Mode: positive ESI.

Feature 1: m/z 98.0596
55.016	6
55.029	28
55.935	8
56.048	15	C3H6N+ (C2H2O lost)
57.941	4
68.963	9
69.057	23
70.064	100	C4H8N+ (CO lost)
71.036	11
71.076	6
72.936	8
80.973	4
86.079	3
98.058	24
Assignment: Ion C5H8NO+, likely [M+H]+ of C5H7NO; structure open. Confidence 0.76. Observed at 1.2 min.
Structure candidates for C5H7NO [M+H]+, most likely first: N-(1-bicyclo[1.1.0]butanyl)formamide, O=CNC12CC1C2 11%; 4-methyl-2H-1,3-oxazine, CC1=NCOC=C1 4%; 1-azabicyclo[2.1.1]hexan-3-one, O=C1CN2CC1C2 4%; not listed 81%

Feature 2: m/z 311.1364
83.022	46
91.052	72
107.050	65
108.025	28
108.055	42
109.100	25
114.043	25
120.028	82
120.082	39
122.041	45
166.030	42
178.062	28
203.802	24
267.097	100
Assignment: Tentative composition C18H19N2O3+. A better scan would help confirm this. Observed at 1.3 min.

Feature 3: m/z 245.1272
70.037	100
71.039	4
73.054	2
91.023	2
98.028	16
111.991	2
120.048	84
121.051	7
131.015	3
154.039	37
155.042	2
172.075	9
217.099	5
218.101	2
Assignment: Tentative composition C14H17N2O2+. A better scan would help confirm this. Much of the strong signal is not assigned to this ion. Observed at 1.3 min.

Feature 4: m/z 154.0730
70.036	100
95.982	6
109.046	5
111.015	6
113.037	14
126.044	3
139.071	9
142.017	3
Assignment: Tentative composition C5H8N5O+. A better scan would help confirm this. Observed at 1.3 min.

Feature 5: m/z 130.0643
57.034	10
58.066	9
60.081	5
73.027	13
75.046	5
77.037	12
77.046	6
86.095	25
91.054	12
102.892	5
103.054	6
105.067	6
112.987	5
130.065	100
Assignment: The ion is C9H8N+. A better scan would help confirm this. Observed at 1.3 min.

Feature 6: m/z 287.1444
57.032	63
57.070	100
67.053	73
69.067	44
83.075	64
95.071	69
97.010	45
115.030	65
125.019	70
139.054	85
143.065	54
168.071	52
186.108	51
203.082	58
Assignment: Small ions: 57.070 C4H9+, 57.032 C3H5O+. No confident formula. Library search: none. Observed at 1.3 min.

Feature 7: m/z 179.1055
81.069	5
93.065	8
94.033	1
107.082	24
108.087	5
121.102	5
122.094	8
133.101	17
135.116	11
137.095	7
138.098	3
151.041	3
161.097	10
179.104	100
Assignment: Neutral losses: C2H2O to 137.095, CO2 to 135.116, CH2O2 to 133.101. Small ions: 133.101 C10H13+, 121.102 C9H13+. No confident formula. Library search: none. Observed at 1.4 min.

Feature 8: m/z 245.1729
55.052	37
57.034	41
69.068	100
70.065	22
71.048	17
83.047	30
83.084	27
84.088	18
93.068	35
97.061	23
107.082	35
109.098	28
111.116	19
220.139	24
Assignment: Small ions: 111.116 C8H15+, 83.084 C6H11+, 70.065 C4H8N+, 69.068 C5H9+, 57.034 C3H5O+. Possible markers: 70.065 (proline immonium). No confident formula. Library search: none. Observed at 1.4 min.

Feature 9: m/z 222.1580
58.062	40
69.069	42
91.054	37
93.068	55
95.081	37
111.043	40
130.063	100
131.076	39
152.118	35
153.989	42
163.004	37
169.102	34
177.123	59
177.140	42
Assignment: Small ions: 91.054 C7H7+, 69.069 C5H9+. Possible markers: 91.054 (benzyl or tropylium). No confident formula. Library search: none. Observed at 1.5 min.

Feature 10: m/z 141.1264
55.052	8
57.058	3
57.077	4
58.994	3
67.054	6	C5H7+ (C4H10O lost)
69.071	2
71.049	40	C4H7O+ (C5H10 lost)
71.086	23	C5H11+ (C4H6O lost)
81.070	17	C6H9+ (C3H8O lost)
86.954	4
88.913	4
97.077	15
99.078	29
141.126	100	C9H17O+ (precursor)
Assignment: The ion is C9H17O+. A better scan would help confirm this. Confidence 0.92. Observed at 1.6 min.
Structure candidates for C9H16O [M+H]+, most likely first: 2-Nonenal, CCCCCCC=CC=O 23%; 3-nonen-2-one, CCCCCC=CC(C)=O 16%; 3-methyloct-2-enal, CCCCCC(C)=CC=O 7%; not listed 54%

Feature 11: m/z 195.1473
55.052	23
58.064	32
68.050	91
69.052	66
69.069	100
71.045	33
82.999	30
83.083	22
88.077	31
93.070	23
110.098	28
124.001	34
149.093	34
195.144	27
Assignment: The ion is C11H19N2O+. A better scan would help confirm this. Much of the strong signal is not assigned to this ion. Observed at 1.6 min.

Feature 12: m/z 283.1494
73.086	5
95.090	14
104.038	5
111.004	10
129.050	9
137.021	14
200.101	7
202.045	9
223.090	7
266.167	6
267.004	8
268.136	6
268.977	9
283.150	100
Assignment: No confident formula. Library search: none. Observed at 1.6 min.

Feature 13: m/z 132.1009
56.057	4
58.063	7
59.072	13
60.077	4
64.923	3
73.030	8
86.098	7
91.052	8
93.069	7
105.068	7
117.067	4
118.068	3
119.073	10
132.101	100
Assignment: Ion C6H14NO2+, likely [M+H]+ of C6H13NO2; structure open. Observed at 1.6 min.

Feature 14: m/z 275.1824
57.030	16
57.070	42	C4H9+
75.043	67	C3H7O2+
76.044	18
101.057	21
106.068	16
109.060	11
127.111	100	C8H15O+
128.114	32
131.068	31
149.094	21	C10H13O+
161.134	16
226.781	12
275.184	35	C14H27O5+ (precursor)
Assignment: Ion C14H27O5+, likely [M+H]+ of C14H26O5; structure open. A better scan would help confirm this. Confidence 0.72. Observed at 1.7 min.
Structure candidates for C14H28O6 [M+H-H2O]+, most likely first: [3-(2,3-dihydroxypropoxy)-2-hydroxypropyl] octanoate, CCCCCCCC(=O)OCC(O)COCC(O)CO 10%; not listed 90%

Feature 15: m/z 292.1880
55.052	12
57.070	23	C4H9+
86.099	10
109.067	20
109.102	14	C8H13+
131.080	10
133.051	15
133.104	13
189.118	10
249.036	10
274.179	100	C17H24NO2+ (H2O lost)
275.158	15
275.181	30
292.189	96	C17H26NO3+ (precursor)
Assignment: Ion C17H26NO3+, likely [M+H]+ of C17H25NO3; structure open. A better scan would help confirm this. Confidence 0.78. Observed at 1.7 min.

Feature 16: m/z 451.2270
62.981	11
109.024	35
111.039	10
127.037	57	C4H8NaO3+
169.048	42
200.069	18
217.078	11
309.095	49	C13H18NaO7+
337.088	100	C14H18NaO8+
338.094	49
339.104	22	C14H20NaO8+
395.165	11	C18H28NaO8+ (C4H8 lost)
405.224	13	C21H34NaO6+ (CH2O2 lost)
451.229	65	C22H36NaO8+ (precursor)
Assignment: Ion C22H36NaO8+, likely [M+Na]+ of C22H36O8; structure open. This ion alone may not settle the call. Confidence 0.84. Observed at 1.8 min.

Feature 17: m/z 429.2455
57.070	7	C4H9+
181.049	8	C9H9O4+
191.105	8	C12H15O2+
209.116	28	C12H17O3+
210.125	7
237.111	100	C13H17O4+
238.116	14
293.177	36
294.181	13
295.179	6
356.178	8
385.801	6
411.236	30	C22H35O7+ (H2O lost)
412.235	21
Assignment: Ion C22H37O8+, likely [M+H]+ of C22H36O8; structure open. Confidence 0.85. Observed at 1.8 min.

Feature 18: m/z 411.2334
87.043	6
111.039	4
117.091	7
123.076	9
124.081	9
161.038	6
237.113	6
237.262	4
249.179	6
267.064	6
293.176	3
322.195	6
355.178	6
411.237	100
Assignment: Tentative composition C22H35O7+. This ion alone may not settle the call. Observed at 1.8 min.

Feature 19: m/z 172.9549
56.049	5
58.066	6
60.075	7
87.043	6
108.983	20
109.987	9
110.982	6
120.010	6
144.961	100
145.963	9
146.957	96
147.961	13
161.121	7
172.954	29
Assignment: Likely inorganic or metal-containing ion. Confidence 0.80. Observed at 1.8 min.

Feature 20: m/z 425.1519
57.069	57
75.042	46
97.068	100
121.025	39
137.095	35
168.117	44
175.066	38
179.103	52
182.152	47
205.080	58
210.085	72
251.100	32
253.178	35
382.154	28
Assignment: Small ions: 57.069 C4H9+. No confident formula. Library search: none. Observed at 1.9 min.

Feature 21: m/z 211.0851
67.055	5	C5H7+
86.092	5
115.052	5
123.079	7
128.046	5
139.052	6	C11H7+ (C2H4N2O lost)
140.049	5	C10H6N+ (C3H5NO lost)
165.085	5
166.074	5
167.061	16	C11H7N2+ (C2H4O lost)
169.075	29	C11H9N2+ (C2H2O lost)
182.070	5
193.076	23	C13H9N2+ (H2O lost)
211.086	100	C13H11N2O+ (precursor)
Assignment: Tentatively 1-acetyl beta carboline, CC(=O)c1nccc2c1[nH]c1ccccc12 or a related isomer (C13H10N2O, [M+H]+). Confidence 0.60. Observed at 1.9 min.
Structure candidates for C13H10N2O [M+H]+, most likely first: 1-acetyl beta carboline, CC(=O)c1nccc2c1[nH]c1ccccc12 43%; not listed 57%

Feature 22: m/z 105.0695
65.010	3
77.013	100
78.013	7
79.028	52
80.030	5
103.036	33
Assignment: Tentative composition C8H9+. A better scan would help confirm this. Observed at 2.0 min.

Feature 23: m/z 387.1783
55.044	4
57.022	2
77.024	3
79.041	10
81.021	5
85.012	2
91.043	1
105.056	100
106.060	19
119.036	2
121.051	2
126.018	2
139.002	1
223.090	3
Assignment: Tentative composition C22H27O6+. A better scan would help confirm this. Much of the strong signal is not assigned to this ion. Observed at 2.0 min.

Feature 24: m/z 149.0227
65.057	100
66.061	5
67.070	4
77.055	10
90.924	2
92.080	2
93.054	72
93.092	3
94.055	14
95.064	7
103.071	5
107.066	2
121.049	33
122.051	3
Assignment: The ion is C8H5O3+. A better scan would help confirm this. Much of the strong signal is not assigned to this ion. Observed at 2.0 min.

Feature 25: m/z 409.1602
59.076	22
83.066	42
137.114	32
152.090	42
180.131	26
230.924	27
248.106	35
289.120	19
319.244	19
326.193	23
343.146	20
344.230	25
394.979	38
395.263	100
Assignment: Tentative composition C22H26NaO6+. A better scan would help confirm this. Observed at 2.1 min.

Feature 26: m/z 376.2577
57.070	100	C4H9+ (piece *C(C)(C)C)
58.072	8
87.061	7
125.070	6	C6H9N2O+
126.082	6
155.079	4
188.123	5
208.142	8	C11H18N3O+
209.132	11
218.128	8	C12H16N3O+
275.174	13	C16H23N2O2+ (piece *c1cc(NC(=O)C(C)(C)C)cc(NC(=O)C(C)(C)C)c1)
292.199	8	C16H26N3O2+ (piece *Nc1cc(NC(=O)C(C)(C)C)cc(NC(=O)C(C)(C)C)c1)
302.186	7	C17H24N3O2+ (C4H10O lost)
328.795	4
Assignment: [M+H]+ of C21H33N3O3, probably CC(C)(C)C(=O)Nc1cc(NC(=O)C(C)(C)C)cc(NC(=O)C(C)(C)C)c1. Likely class: Benzene and substituted derivatives. Confidence 0.71. Observed at 2.1 min.
Structure candidates for C21H33N3O3 [M+H]+, most likely first: CC(C)(C)C(=O)Nc1cc(NC(=O)C(C)(C)C)cc(NC(=O)C(C)(C)C)c1 71%; not listed 29%

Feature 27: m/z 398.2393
57.069	8	C4H9+
81.068	21
95.051	11
109.099	14
313.174	23	C18H26NaO3+ (C3H7N3 lost)
382.211	34	C20H29N3NaO3+ (CH4 lost)
398.242	100	C21H33N3NaO3+ (precursor)
Assignment: [M+Na]+ of C21H33N3O3; best candidate, uncertain: CC(C)(C)C(=O)Nc1cc(NC(=O)C(C)(C)C)cc(NC(=O)C(C)(C)C)c1. This ion alone may not settle the call. Confidence 0.64. Observed at 2.1 min.

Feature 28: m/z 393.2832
57.070	98	C4H9+
89.066	14
119.084	100	C9H11+
153.919	16
157.091	22
161.001	15
174.008	17
191.112	14	C6H15N4O3+
218.125	20
260.162	16	C16H22NO2+
274.183	18
292.203	20	C16H26N3O2+
293.186	15	C16H25N2O3+
343.217	20
Assignment: [M+NH4]+ of C21H33N3O3; best candidate, uncertain: CC(C)(C)C(=O)Nc1cc(NC(=O)C(C)(C)C)cc(NC(=O)C(C)(C)C)c1. A better scan would help confirm this. Confidence 0.66. Observed at 2.1 min.
Structure candidates for C21H33N3O3 [M+NH4]+, most likely first: CC(C)(C)C(=O)Nc1cc(NC(=O)C(C)(C)C)cc(NC(=O)C(C)(C)C)c1 66%; CC(C)(C)C(=O)Nc1cccc(NC(=O)C(C)(C)C)c1NC(=O)C(C)(C)C 3%; not listed 31%

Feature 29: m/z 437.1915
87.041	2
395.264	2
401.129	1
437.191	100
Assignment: Tentative composition C24H30NaO6+. This ion alone may not settle the call. Observed at 2.1 min.

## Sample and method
Mass spectrometer: Agilent QTOF
Medium: CGA
Run type: medium control
Title: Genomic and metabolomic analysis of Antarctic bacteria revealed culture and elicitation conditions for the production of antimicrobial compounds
